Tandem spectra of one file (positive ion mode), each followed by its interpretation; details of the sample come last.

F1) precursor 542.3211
mass_to_charge: 60.0814; relInt: 2 | mass_to_charge: 70.0656; relInt: 2 | mass_to_charge: 86.0966; relInt: 17; assignment: C5H12N+ | mass_to_charge: 95.0858; relInt: 3 | mass_to_charge: 104.1070; relInt: 100; assignment: C5H14NO+ | mass_to_charge: 120.0813; relInt: 2 | mass_to_charge: 146.9821; relInt: 13; assignment: C2H5NaO4P+ | mass_to_charge: 337.2740; relInt: 3
mass_to_charge: 367.9258; relInt: 2 | mass_to_charge: 483.2473; relInt: 25; assignment: C23H41NaO7P+ (C3H9N lost)
Result: C26H50NNaO7P+; most likely C26H50NO7P as [M+Na]+. No structure assigned. (p = 0.95). Observed at 371 s.

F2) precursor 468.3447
mass_to_charge: 57.0704; relInt: 1 | mass_to_charge: 60.0813; relInt: 4 | mass_to_charge: 71.0857; relInt: 1 | mass_to_charge: 75.0443; relInt: 2 | mass_to_charge: 86.0965; relInt: 11; assignment: C5H12N+ | mass_to_charge: 104.1070; relInt: 100; assignment: C5H14NO+ | mass_to_charge: 105.1104; relInt: 2 | mass_to_charge: 124.9998; relInt: 6; assignment: C2H6O4P+
mass_to_charge: 184.0735; relInt: 14; assignment: C5H15NO4P+ | mass_to_charge: 468.3453; relInt: 12; assignment: C23H51NO6P+ precursor
Result: Probably LPC O-15:0, C23H50NO6P, as [M+H]+. (p = 0.84). Observed at 364 s.

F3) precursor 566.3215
mass_to_charge: 81.0700; relInt: 8; assignment: C6H9+ | mass_to_charge: 86.0965; relInt: 49; assignment: C5H12N+ | mass_to_charge: 91.0545; relInt: 7; assignment: C7H7+ | mass_to_charge: 95.0855; relInt: 8; assignment: C7H11+ | mass_to_charge: 104.1070; relInt: 25; assignment: C5H14NO+ | mass_to_charge: 119.0857; relInt: 8; assignment: C9H11+ | mass_to_charge: 146.9818; relInt: 100; assignment: C2H5NaO4P+ | mass_to_charge: 383.2563; relInt: 16
mass_to_charge: 507.2482; relInt: 39; assignment: C25H41NaO7P+ (C3H9N lost) | mass_to_charge: 566.3203; relInt: 8; assignment: C28H50NNaO7P+ precursor
Result: C28H50NNaO7P+; most likely C28H50NO7P as [M+Na]+. No structure assigned. (p = 0.98). Observed at 358 s.

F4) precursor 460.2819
mass_to_charge: 67.0546; relInt: 12; assignment: C5H7+ | mass_to_charge: 79.0543; relInt: 12; assignment: C6H7+ | mass_to_charge: 81.0701; relInt: 41; assignment: C6H9+ | mass_to_charge: 93.0700; relInt: 25; assignment: C7H9+ | mass_to_charge: 95.0856; relInt: 43; assignment: C7H11+ | mass_to_charge: 109.1015; relInt: 13; assignment: C8H13+ | mass_to_charge: 288.2687; relInt: 69; assignment: C20H34N+ | mass_to_charge: 306.2791; relInt: 100; assignment: C20H36NO+
mass_to_charge: 442.2713; relInt: 39; assignment: C23H41NO5P+ (H2O lost) | mass_to_charge: 460.2789; relInt: 46; assignment: C23H43NO6P+ precursor
Result: Probably LPE O-18:4, C23H42NO6P, as [M+H]+. (p = 0.81). Observed at 351 s.

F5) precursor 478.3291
mass_to_charge: 62.0605; relInt: 10; assignment: C2H8NO+ | mass_to_charge: 86.0965; relInt: 100; assignment: C5H12N+ | mass_to_charge: 95.0856; relInt: 7; assignment: C7H11+ | mass_to_charge: 104.1071; relInt: 33; assignment: C5H14NO+ | mass_to_charge: 124.9997; relInt: 25; assignment: C2H6O4P+ | mass_to_charge: 163.0156; relInt: 25; assignment: C5H8O4P+ | mass_to_charge: 181.0260; relInt: 7; assignment: C5H10O5P+ | mass_to_charge: 184.0729; relInt: 23; assignment: C5H15NO4P+
mass_to_charge: 337.2747; relInt: 20; assignment: C21H37O3+ | mass_to_charge: 478.3297; relInt: 83; assignment: C24H49NO6P+ precursor
Result: Probably LPC 16:0, C24H50NO7P, as [M+H-H2O]+. (p = 0.78). Observed at 367 s.

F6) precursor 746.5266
mass_to_charge: 59.0497; relInt: 100; assignment: C3H7O+ | mass_to_charge: 72.0811; relInt: 6 | mass_to_charge: 86.0968; relInt: 14 | mass_to_charge: 103.0755; relInt: 15; assignment: C5H11O2+ | mass_to_charge: 117.0909; relInt: 13; assignment: C6H13O2+ | mass_to_charge: 129.1023; relInt: 5 | mass_to_charge: 131.0704; relInt: 98; assignment: C6H11O3+ | mass_to_charge: 175.1326; relInt: 5; assignment: C9H19O3+
mass_to_charge: 189.1124; relInt: 5; assignment: C9H17O4+ | mass_to_charge: 447.3427; relInt: 5
Result: Tentative composition C36H76NO14+. (p = 0.78). Observed at 351 s.

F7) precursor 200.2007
mass_to_charge: 57.0704; relInt: 7; assignment: C4H9+ | mass_to_charge: 71.0858; relInt: 2; assignment: C5H11+ | mass_to_charge: 74.0603; relInt: 5; assignment: C3H8NO+ | mass_to_charge: 74.0967; relInt: 2; assignment: C4H12N+ | mass_to_charge: 88.0758; relInt: 18; assignment: C4H10NO+ | mass_to_charge: 95.0854; relInt: 1; assignment: C7H11+ | mass_to_charge: 100.0757; relInt: 1; assignment: C5H10NO+ | mass_to_charge: 102.0914; relInt: 11; assignment: C5H12NO+ (C7H14 lost)
mass_to_charge: 116.1073; relInt: 4; assignment: C6H14NO+ (C6H12 lost) | mass_to_charge: 200.2009; relInt: 100; assignment: C12H26NO+ precursor
Result: Likely Dodecanamide, CCCCCCCCCCCC(N)=O or a close isomer (C12H25NO, [M+H]+). Likely class: Fatty Acyls. (p = 0.80). Observed at 359 s.
Possible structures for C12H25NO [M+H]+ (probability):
80% Dodecanamide, CCCCCCCCCCCC(N)=O
20% not listed

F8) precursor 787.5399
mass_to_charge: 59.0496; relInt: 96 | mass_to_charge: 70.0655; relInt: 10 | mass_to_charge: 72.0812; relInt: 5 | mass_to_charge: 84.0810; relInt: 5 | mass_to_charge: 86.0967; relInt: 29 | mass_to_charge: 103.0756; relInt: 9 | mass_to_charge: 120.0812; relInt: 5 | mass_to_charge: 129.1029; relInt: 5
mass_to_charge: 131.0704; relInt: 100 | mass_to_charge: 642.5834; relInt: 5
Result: Low-mass fragments fit 131.0704 C6H11O3+, 129.1029 C6H13N2O+, 103.0756 C5H11O2+, 86.0967 C5H12N+, 84.0810 C5H10N+, 72.0812 C4H10N+, 70.0655 C4H8N+, 59.0496 C3H7O+. Possible markers: 86.0967 (leucine or isoleucine immonium). Observed at 369 s.

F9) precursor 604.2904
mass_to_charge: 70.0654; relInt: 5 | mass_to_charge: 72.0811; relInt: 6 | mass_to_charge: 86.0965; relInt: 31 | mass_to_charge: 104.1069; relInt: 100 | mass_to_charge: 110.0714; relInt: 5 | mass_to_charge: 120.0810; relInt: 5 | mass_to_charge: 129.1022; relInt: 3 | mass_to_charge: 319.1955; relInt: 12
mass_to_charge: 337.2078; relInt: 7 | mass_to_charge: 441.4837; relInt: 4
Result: Low-mass fragments fit 120.0810 C8H10N+, 104.1069 C5H14NO+, 86.0965 C5H12N+, 72.0811 C4H10N+, 70.0654 C4H8N+. Possible markers: 104.1069 (choline), 86.0965 (leucine or isoleucine immonium). Observed at 363 s.

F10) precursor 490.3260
mass_to_charge: 70.0655; relInt: 4 | mass_to_charge: 81.0702; relInt: 4; assignment: C6H9+ | mass_to_charge: 86.0967; relInt: 36; assignment: C5H12N+ | mass_to_charge: 104.1070; relInt: 100; assignment: C5H14NO+ | mass_to_charge: 105.1109; relInt: 4 | mass_to_charge: 130.0016; relInt: 4 | mass_to_charge: 246.2088; relInt: 4 | mass_to_charge: 431.2542; relInt: 61; assignment: C20H41NaO6P+ (C3H9N lost)
mass_to_charge: 432.2585; relInt: 4 | mass_to_charge: 490.3301; relInt: 14; assignment: C23H50NNaO6P+ precursor
Result: Probably LPC O-15:0, C23H50NO6P, as [M+Na]+. (p = 0.72). Observed at 366 s.

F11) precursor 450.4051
mass_to_charge: 72.0813; relInt: 7; assignment: C4H10N+ | mass_to_charge: 86.0964; relInt: 2 | mass_to_charge: 100.0757; relInt: 100; assignment: C5H10NO+ | mass_to_charge: 104.1069; relInt: 4; assignment: C5H14NO+ | mass_to_charge: 113.9626; relInt: 2 | mass_to_charge: 171.1500; relInt: 3 | mass_to_charge: 334.3106; relInt: 11; assignment: C22H40NO+ | mass_to_charge: 358.2897; relInt: 2
mass_to_charge: 433.3842; relInt: 2 | mass_to_charge: 450.4056; relInt: 76; assignment: C27H52N3O2+ precursor
Result: C27H52N3O2+; most likely C27H51N3O2 as [M+H]+. No structure assigned. (p = 0.86). Observed at 354 s.
Possible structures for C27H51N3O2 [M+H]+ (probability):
14% CCCCCC=CCC=CCCCCCCCC(=O)NCCCCNCCCNC(C)=O (in silico)
86% not listed

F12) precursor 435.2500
mass_to_charge: 57.0340; relInt: 20; assignment: C3H5O+ | mass_to_charge: 57.0704; relInt: 21; assignment: C4H9+ | mass_to_charge: 81.0701; relInt: 20; assignment: C6H9+ | mass_to_charge: 95.0855; relInt: 27; assignment: C7H11+ | mass_to_charge: 98.9842; relInt: 39; assignment: H4O4P+ | mass_to_charge: 109.1013; relInt: 19; assignment: C8H13+ | mass_to_charge: 137.0000; relInt: 83; assignment: C3H6O4P+ | mass_to_charge: 155.0105; relInt: 100; assignment: C3H8O5P+
mass_to_charge: 299.2580; relInt: 66; assignment: C18H35O3+ | mass_to_charge: 435.2507; relInt: 51; assignment: C21H40O7P+ precursor
Result: A weak lead: LPG 15:0, C21H43O9P, [M+H-2H2O]+. (p = 0.64). Observed at 365 s.

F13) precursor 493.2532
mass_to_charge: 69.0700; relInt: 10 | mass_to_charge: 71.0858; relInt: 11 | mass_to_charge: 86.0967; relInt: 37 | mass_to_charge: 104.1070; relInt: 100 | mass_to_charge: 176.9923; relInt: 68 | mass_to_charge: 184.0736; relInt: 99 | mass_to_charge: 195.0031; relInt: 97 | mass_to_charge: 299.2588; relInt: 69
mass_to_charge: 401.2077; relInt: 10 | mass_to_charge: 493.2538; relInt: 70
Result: Low-mass fragments fit 104.1070 C5H14NO+, 86.0967 C5H12N+, 71.0858 C5H11+, 69.0700 C5H9+. Possible markers: 104.1070 (choline). Observed at 366 s.

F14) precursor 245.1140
mass_to_charge: 57.0704; relInt: 20; assignment: C4H9+ | mass_to_charge: 59.9906; relInt: 10; assignment: CH2NS+ | mass_to_charge: 116.0528; relInt: 47; assignment: C5H10NS+ | mass_to_charge: 121.1014; relInt: 2; assignment: C9H13+ | mass_to_charge: 128.1428; relInt: 3; assignment: C8H18N+ | mass_to_charge: 148.0247; relInt: 2; assignment: C5H10NS2+ (C6H11N lost) | mass_to_charge: 172.1157; relInt: 21; assignment: C9H18NS+ (C2H3NS lost) | mass_to_charge: 189.0517; relInt: 7; assignment: C7H13N2S2+ (C4H8 lost)
mass_to_charge: 204.0875; relInt: 16; assignment: C9H18NS2+ (C2H3N lost) | mass_to_charge: 245.1144; relInt: 100; assignment: C11H21N2S2+ precursor
Result: Tentative composition C11H21N2S2+. (p = 0.84). Observed at 360 s.

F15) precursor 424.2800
mass_to_charge: 70.0654; relInt: 9; assignment: C4H8N+ | mass_to_charge: 84.0809; relInt: 12; assignment: C5H10N+ | mass_to_charge: 156.0641; relInt: 7 | mass_to_charge: 252.2688; relInt: 100; assignment: C17H34N+ | mass_to_charge: 253.2755; relInt: 8 | mass_to_charge: 270.2792; relInt: 38; assignment: C17H36NO+ | mass_to_charge: 277.9883; relInt: 8 | mass_to_charge: 406.2719; relInt: 9; assignment: C20H41NO5P+ (H2O lost)
mass_to_charge: 422.0218; relInt: 7 | mass_to_charge: 424.2840; relInt: 16; assignment: C20H43NO6P+ precursor
Result: C20H43NO6P+; most likely C20H42NO6P as [M+H]+. No structure assigned. Likely class: Glycerophospholipids. (p = 0.87). Observed at 360 s.

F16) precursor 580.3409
mass_to_charge: 76.0218; relInt: 67; assignment: C2H6NS+ | mass_to_charge: 81.0701; relInt: 68; assignment: C6H9+ | mass_to_charge: 86.0965; relInt: 32; assignment: C5H12N+ | mass_to_charge: 104.1070; relInt: 79; assignment: C5H14NO+ | mass_to_charge: 121.1011; relInt: 18; assignment: C9H13+ | mass_to_charge: 162.0221; relInt: 87; assignment: C5H8NO3S+ | mass_to_charge: 179.0488; relInt: 100 | mass_to_charge: 198.9681; relInt: 18
mass_to_charge: 233.0591; relInt: 28 | mass_to_charge: 308.0906; relInt: 19
Result: Tentatively CC(C)=CCCC(C)=CCCC(C)=CCCC(C)=CCSCC(NC(=O)CCC(N)C(=O)O)C(=O)NCC(=O)O or a related isomer (C30H49N3O6S, [M+H]+). (p = 0.53). Observed at 368 s.
Possible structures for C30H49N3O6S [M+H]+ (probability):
53% CC(C)=CCCC(C)=CCCC(C)=CCCC(C)=CCSCC(NC(=O)CCC(N)C(=O)O)C(=O)NCC(=O)O
8% CC(C)=CCCC(C)=CCCC(C)=CCCC(C)=CCNC(CCC(=O)NC(CS)C(=O)NCC(=O)O)C(=O)O
39% not listed

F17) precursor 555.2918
mass_to_charge: 57.0704; relInt: 19; assignment: C4H9+ | mass_to_charge: 71.0857; relInt: 17; assignment: C5H11+ | mass_to_charge: 81.0702; relInt: 8; assignment: C6H9+ | mass_to_charge: 83.0856; relInt: 8; assignment: C6H11+ | mass_to_charge: 85.1011; relInt: 13; assignment: C6H13+ | mass_to_charge: 95.0856; relInt: 16; assignment: C7H11+ | mass_to_charge: 98.9843; relInt: 35; assignment: H4O4P+ | mass_to_charge: 109.1013; relInt: 9; assignment: C8H13+
mass_to_charge: 155.0105; relInt: 100; assignment: C3H8O5P+ | mass_to_charge: 313.2736; relInt: 61; assignment: C19H37O3+
Result: Probably LPI 16:0, C25H49O12P, as [M+H-H2O]+. (p = 0.82). Observed at 371 s.

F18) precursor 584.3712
mass_to_charge: 70.0654; relInt: 12; assignment: C4H8N+ | mass_to_charge: 86.0965; relInt: 49; assignment: C5H12N+ | mass_to_charge: 104.1070; relInt: 100; assignment: C5H14NO+ | mass_to_charge: 120.0813; relInt: 7; assignment: C8H10N+ | mass_to_charge: 129.1022; relInt: 7 | mass_to_charge: 232.2384; relInt: 5
Result: Tentative composition C31H55NO7P+. Likely class: Glycerophospholipids. A better scan would help confirm this. (p = 0.76). Observed at 360 s.

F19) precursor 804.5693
mass_to_charge: 59.0496; relInt: 99; assignment: C3H7O+ | mass_to_charge: 70.0655; relInt: 3 | mass_to_charge: 72.0812; relInt: 4 | mass_to_charge: 86.0966; relInt: 12 | mass_to_charge: 91.9254; relInt: 4 | mass_to_charge: 103.0754; relInt: 19; assignment: C5H11O2+ | mass_to_charge: 117.0913; relInt: 9; assignment: C6H13O2+ | mass_to_charge: 120.0809; relInt: 4
mass_to_charge: 131.0704; relInt: 100; assignment: C6H11O3+ | mass_to_charge: 175.1329; relInt: 4; assignment: C9H19O3+
Result: Tentative composition C39H82NO15+. (p = 0.69). Observed at 369 s.
Possible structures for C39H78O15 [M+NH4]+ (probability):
11% CC(O)COC(C)COC(C)COC(C)COC(C)COC(C)COC(C)COC(C)COC(C)COC(C)COC(C)COC(C)COC(C)C(=O)O (in silico)
6% CC(O)COC(C)COC(C)COC(C)COC(C)COC(C)COC(C)COC(C)COC(C)COC(C)COC(C)COC(C)COCCC(=O)O
83% not listed

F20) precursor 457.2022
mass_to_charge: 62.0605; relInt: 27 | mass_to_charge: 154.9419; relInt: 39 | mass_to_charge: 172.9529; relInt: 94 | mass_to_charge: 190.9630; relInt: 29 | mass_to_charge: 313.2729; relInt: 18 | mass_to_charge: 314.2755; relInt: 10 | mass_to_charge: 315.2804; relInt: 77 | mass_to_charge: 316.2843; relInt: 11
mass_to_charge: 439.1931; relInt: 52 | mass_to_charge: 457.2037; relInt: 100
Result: Losses from the precursor: H2O to 439.1931. Low-mass fragments fit 62.0605 C2H8NO+. Observed at 370 s.

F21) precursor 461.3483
mass_to_charge: 70.0654; relInt: 40; assignment: C4H8N+ | mass_to_charge: 86.0967; relInt: 30; assignment: C5H12N+ | mass_to_charge: 95.0859; relInt: 11; assignment: C7H11+ | mass_to_charge: 112.0872; relInt: 10; assignment: C5H10N3+ | mass_to_charge: 115.0867; relInt: 10; assignment: C5H11N2O+ | mass_to_charge: 116.0707; relInt: 14; assignment: C5H10NO2+ | mass_to_charge: 158.0930; relInt: 16; assignment: C6H12N3O2+ | mass_to_charge: 175.1194; relInt: 15; assignment: C6H15N4O2+
mass_to_charge: 419.2169; relInt: 28 | mass_to_charge: 461.3501; relInt: 100; assignment: C26H45N4O3+ precursor
Result: A weak lead: FA 20:4 amide of arginine, C26H44N4O3, [M+H]+. (p = 0.61). Observed at 355 s.

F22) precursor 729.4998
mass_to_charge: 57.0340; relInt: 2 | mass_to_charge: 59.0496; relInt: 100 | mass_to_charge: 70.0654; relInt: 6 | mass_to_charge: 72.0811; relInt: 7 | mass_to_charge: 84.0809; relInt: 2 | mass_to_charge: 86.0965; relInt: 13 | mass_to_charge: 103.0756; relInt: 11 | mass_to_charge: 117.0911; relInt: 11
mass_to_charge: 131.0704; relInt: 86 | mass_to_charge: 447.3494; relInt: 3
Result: Low-mass fragments fit 131.0704 C6H11O3+, 117.0911 C6H13O2+, 103.0756 C5H11O2+, 86.0965 C5H12N+, 72.0811 C4H10N+, 70.0654 C4H8N+, 59.0496 C3H7O+. Observed at 351 s.

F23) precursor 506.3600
mass_to_charge: 60.0813; relInt: 5; assignment: C3H10N+ | mass_to_charge: 86.0966; relInt: 13; assignment: C5H12N+ | mass_to_charge: 95.0858; relInt: 1 | mass_to_charge: 104.1071; relInt: 100; assignment: C5H14NO+ | mass_to_charge: 105.1104; relInt: 2 | mass_to_charge: 124.9999; relInt: 6; assignment: C2H6O4P+ | mass_to_charge: 184.0736; relInt: 14; assignment: C5H15NO4P+ | mass_to_charge: 506.3610; relInt: 8; assignment: C26H53NO6P+ precursor
Result: Probably LPC O-18:2, C26H52NO6P, as [M+H]+. (p = 0.78). Observed at 370 s.

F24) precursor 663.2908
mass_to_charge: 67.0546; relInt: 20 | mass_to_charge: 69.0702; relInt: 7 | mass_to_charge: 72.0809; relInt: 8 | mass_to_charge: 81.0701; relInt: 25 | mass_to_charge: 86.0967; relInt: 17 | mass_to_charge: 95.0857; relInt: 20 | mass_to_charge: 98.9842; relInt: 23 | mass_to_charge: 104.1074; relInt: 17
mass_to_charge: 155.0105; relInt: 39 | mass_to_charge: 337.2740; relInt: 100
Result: Low-mass fragments fit 104.1074 C5H14NO+, 95.0857 C7H11+, 86.0967 C5H12N+, 81.0701 C6H9+, 72.0809 C4H10N+, 69.0702 C5H9+, 67.0546 C5H7+. Possible markers: 104.1074 (choline), 86.0967 (leucine or isoleucine immonium). Observed at 362 s.

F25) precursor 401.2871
mass_to_charge: 79.0257; relInt: 1 | mass_to_charge: 86.0967; relInt: 1 | mass_to_charge: 115.0367; relInt: 34; assignment: C3H8NaO3+ | mass_to_charge: 116.0340; relInt: 2 | mass_to_charge: 145.0605; relInt: 8 | mass_to_charge: 146.0644; relInt: 2 | mass_to_charge: 354.1529; relInt: 1 | mass_to_charge: 382.2754; relInt: 1
mass_to_charge: 392.3040; relInt: 1 | mass_to_charge: 401.2877; relInt: 100; assignment: C20H42NaO6+ precursor
Result: Tentative composition C20H42NaO6+. A better scan would help confirm this. (p = 0.72). Observed at 362 s.

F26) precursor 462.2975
mass_to_charge: 67.0546; relInt: 20; assignment: C5H7+ | mass_to_charge: 81.0701; relInt: 26; assignment: C6H9+ | mass_to_charge: 84.0809; relInt: 11; assignment: C5H10N+ | mass_to_charge: 93.0699; relInt: 13; assignment: C7H9+ | mass_to_charge: 95.0856; relInt: 26; assignment: C7H11+ | mass_to_charge: 121.1013; relInt: 13; assignment: C9H13+ | mass_to_charge: 290.2842; relInt: 85; assignment: C20H36N+ | mass_to_charge: 308.2946; relInt: 100; assignment: C20H38NO+
mass_to_charge: 444.2877; relInt: 41; assignment: C23H43NO5P+ (H2O lost) | mass_to_charge: 462.2982; relInt: 45; assignment: C23H45NO6P+ precursor
Result: Probably LPE O-18:3, C23H44NO6P, as [M+H]+. (p = 0.85). Observed at 370 s.

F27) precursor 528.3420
mass_to_charge: 62.0605; relInt: 3 | mass_to_charge: 70.0655; relInt: 3 | mass_to_charge: 81.0700; relInt: 3 | mass_to_charge: 84.0811; relInt: 3 | mass_to_charge: 86.0966; relInt: 31; assignment: C5H12N+ | mass_to_charge: 104.1071; relInt: 100; assignment: C5H14NO+ | mass_to_charge: 105.1109; relInt: 3 | mass_to_charge: 146.9819; relInt: 13; assignment: C2H5NaO4P+
mass_to_charge: 469.2688; relInt: 52; assignment: C23H43NaO6P+ (C3H9N lost) | mass_to_charge: 528.3430; relInt: 9; assignment: C26H52NNaO6P+ precursor
Result: Probably LPC O-18:2, C26H52NO6P, as [M+Na]+. (p = 0.83). Observed at 371 s.

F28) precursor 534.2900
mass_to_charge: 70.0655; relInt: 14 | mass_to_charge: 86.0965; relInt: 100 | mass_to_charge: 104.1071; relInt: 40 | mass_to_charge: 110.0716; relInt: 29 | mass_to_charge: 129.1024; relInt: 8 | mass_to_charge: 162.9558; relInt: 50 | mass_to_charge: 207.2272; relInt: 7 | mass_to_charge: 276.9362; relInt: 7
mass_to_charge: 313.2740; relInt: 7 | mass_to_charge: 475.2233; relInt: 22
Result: Low-mass fragments fit 129.1024 C6H13N2O+, 104.1071 C5H14NO+, 86.0965 C5H12N+, 70.0655 C4H8N+. Possible markers: 104.1071 (choline), 86.0965 (leucine or isoleucine immonium). Observed at 369 s.

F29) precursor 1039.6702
mass_to_charge: 86.0967; relInt: 20; assignment: C5H12N+ | mass_to_charge: 104.1071; relInt: 100; assignment: C5H14NO+ | mass_to_charge: 124.9999; relInt: 5; assignment: C2H6O4P+ | mass_to_charge: 184.0733; relInt: 67; assignment: C5H15NO4P+ | mass_to_charge: 195.2229; relInt: 4 | mass_to_charge: 350.0791; relInt: 4; assignment: C16H17NO6P+ | mass_to_charge: 502.3276; relInt: 4 | mass_to_charge: 520.3365; relInt: 25
mass_to_charge: 545.9731; relInt: 4 | mass_to_charge: 742.1320; relInt: 4
Result: Tentative composition C52H101N2O14P2+. (p = 0.80). Observed at 363 s.

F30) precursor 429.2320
mass_to_charge: 69.0702; relInt: 11; assignment: C5H9+ | mass_to_charge: 72.0811; relInt: 39; assignment: C4H10N+ | mass_to_charge: 81.0702; relInt: 8; assignment: C6H9+ | mass_to_charge: 86.0966; relInt: 100; assignment: C5H12N+ | mass_to_charge: 95.0858; relInt: 10; assignment: C7H11+ | mass_to_charge: 110.0716; relInt: 15; assignment: C5H8N3+ | mass_to_charge: 133.1012; relInt: 9; assignment: C10H13+ | mass_to_charge: 185.1649; relInt: 11; assignment: C10H21N2O+
mass_to_charge: 411.3633; relInt: 7 | mass_to_charge: 429.2322; relInt: 90; assignment: C23H33N4O2S+ precursor
Result: Tentative composition C23H33N4O2S+. (p = 0.66). Observed at 348 s.

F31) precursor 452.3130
mass_to_charge: 60.0812; relInt: 5; assignment: C3H10N+ | mass_to_charge: 83.0859; relInt: 4 | mass_to_charge: 86.0966; relInt: 59; assignment: C5H12N+ | mass_to_charge: 104.1070; relInt: 100; assignment: C5H14NO+ | mass_to_charge: 124.9999; relInt: 29; assignment: C2H6O4P+ | mass_to_charge: 181.0263; relInt: 24; assignment: C5H10O5P+ | mass_to_charge: 184.0733; relInt: 37; assignment: C5H15NO4P+ | mass_to_charge: 240.0997; relInt: 13; assignment: C8H19NO5P+
mass_to_charge: 311.2577; relInt: 22; assignment: C19H35O3+ | mass_to_charge: 452.3142; relInt: 74; assignment: C22H47NO6P+ precursor
Result: C22H47NO6P+; most likely C22H46NO6P as [M+H]+. No structure assigned. Likely class: Glycerophospholipids. (p = 0.98). Observed at 350 s.

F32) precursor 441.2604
mass_to_charge: 57.0340; relInt: 5; assignment: C3H5O+ | mass_to_charge: 69.0702; relInt: 6; assignment: C5H9+ | mass_to_charge: 83.0857; relInt: 7; assignment: C6H11+ | mass_to_charge: 97.1012; relInt: 8; assignment: C7H13+ | mass_to_charge: 98.9843; relInt: 45; assignment: H4O4P+ | mass_to_charge: 111.1172; relInt: 5; assignment: C8H15+ | mass_to_charge: 155.0105; relInt: 100; assignment: C3H8O5P+ | mass_to_charge: 173.0211; relInt: 12; assignment: C3H10O6P+
mass_to_charge: 229.0474; relInt: 13; assignment: C6H14O7P+ | mass_to_charge: 299.2576; relInt: 4
Result: A weak lead: LPG O-14:1, C20H41O8P, [M+H]+. (p = 0.64). Observed at 358 s.

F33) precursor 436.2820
mass_to_charge: 69.0701; relInt: 11; assignment: C5H9+ | mass_to_charge: 70.0654; relInt: 10; assignment: C4H8N+ | mass_to_charge: 81.0700; relInt: 14; assignment: C6H9+ | mass_to_charge: 84.0811; relInt: 11; assignment: C5H10N+ | mass_to_charge: 95.0856; relInt: 14; assignment: C7H11+ | mass_to_charge: 155.0101; relInt: 9; assignment: C3H8O5P+ | mass_to_charge: 264.2686; relInt: 100; assignment: C18H34N+ | mass_to_charge: 282.2788; relInt: 63; assignment: C18H36NO+
mass_to_charge: 418.2720; relInt: 31; assignment: C21H41NO5P+ (H2O lost) | mass_to_charge: 436.2824; relInt: 24; assignment: C21H43NO6P+ precursor
Result: Probably LPE O-16:2, C21H42NO6P, as [M+H]+. (p = 0.75). Observed at 357 s.

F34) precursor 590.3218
mass_to_charge: 70.0655; relInt: 15; assignment: C4H8N+ | mass_to_charge: 72.0810; relInt: 7; assignment: C4H10N+ | mass_to_charge: 79.0547; relInt: 14; assignment: C6H7+ | mass_to_charge: 86.0965; relInt: 67; assignment: C5H12N+ | mass_to_charge: 93.0699; relInt: 7; assignment: C7H9+ | mass_to_charge: 104.1072; relInt: 16; assignment: C5H14NO+ | mass_to_charge: 110.0715; relInt: 6 | mass_to_charge: 146.9819; relInt: 100; assignment: C2H5NaO4P+
mass_to_charge: 407.2567; relInt: 17 | mass_to_charge: 531.2506; relInt: 24; assignment: C27H41NaO7P+ (C3H9N lost)
Result: A weak lead: LPC 22:6, C30H50NO7P, [M+Na]+. (p = 0.61). Observed at 359 s.

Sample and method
Organism or sample type: Mus musculus
Instrument: Q Exactive
Method: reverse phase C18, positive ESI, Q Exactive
Extract: methanol-water (1:1)
Project: ABX 3D Mouse Plates 1-16
